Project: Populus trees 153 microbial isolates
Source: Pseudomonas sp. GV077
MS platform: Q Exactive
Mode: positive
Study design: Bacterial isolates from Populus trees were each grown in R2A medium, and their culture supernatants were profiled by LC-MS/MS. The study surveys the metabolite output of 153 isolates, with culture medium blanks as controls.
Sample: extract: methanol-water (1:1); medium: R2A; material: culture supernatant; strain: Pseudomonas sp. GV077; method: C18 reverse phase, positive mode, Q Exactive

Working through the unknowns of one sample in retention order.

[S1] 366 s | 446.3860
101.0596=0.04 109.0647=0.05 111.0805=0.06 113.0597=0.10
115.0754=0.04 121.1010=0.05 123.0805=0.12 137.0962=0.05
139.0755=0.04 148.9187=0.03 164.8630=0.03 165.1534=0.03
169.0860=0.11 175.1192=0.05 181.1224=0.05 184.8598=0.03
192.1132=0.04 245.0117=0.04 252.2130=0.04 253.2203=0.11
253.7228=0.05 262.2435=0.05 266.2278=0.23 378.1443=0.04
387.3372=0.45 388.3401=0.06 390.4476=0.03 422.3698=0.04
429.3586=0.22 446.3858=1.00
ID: Neutral losses: NH3 to 429.3586. Fragments with one fitting formula: 137.0962 C9H13O+, 123.0805 C8H11O+, 121.1010 C9H13+, 115.0754 C6H11O2+, 113.0597 C6H9O2+, 111.0805 C7H11O+, 109.0647 C7H9O+, 101.0596 C5H9O2+.

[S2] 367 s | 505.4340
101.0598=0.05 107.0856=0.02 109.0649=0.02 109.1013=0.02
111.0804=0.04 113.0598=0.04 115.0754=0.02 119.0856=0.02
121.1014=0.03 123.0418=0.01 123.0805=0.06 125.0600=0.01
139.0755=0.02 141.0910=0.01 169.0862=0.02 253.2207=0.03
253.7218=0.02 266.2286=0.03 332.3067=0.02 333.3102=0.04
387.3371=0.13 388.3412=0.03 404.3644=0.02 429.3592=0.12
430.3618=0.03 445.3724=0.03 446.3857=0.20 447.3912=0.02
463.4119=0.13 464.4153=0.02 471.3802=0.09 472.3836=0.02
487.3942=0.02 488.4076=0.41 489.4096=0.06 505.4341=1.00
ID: Neutral losses: NH3 to 488.4076. Fragments with one fitting formula: 123.0805 C8H11O+, 121.1014 C9H13+, 115.0754 C6H11O2+, 113.0598 C6H9O2+, 111.0804 C7H11O+, 109.1013 C8H13+, 101.0598 C5H9O2+.

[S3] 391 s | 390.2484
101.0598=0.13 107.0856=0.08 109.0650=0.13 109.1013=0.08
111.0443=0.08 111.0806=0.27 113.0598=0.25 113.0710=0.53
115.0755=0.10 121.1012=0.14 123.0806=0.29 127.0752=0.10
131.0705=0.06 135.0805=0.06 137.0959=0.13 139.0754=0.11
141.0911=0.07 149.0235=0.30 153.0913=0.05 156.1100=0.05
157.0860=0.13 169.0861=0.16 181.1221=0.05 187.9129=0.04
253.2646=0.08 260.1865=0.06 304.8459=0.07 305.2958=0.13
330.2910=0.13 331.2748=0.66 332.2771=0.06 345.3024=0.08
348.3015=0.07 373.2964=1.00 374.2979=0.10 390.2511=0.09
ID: Ion formula probably C19H36NO7+. A better scan would help confirm this.
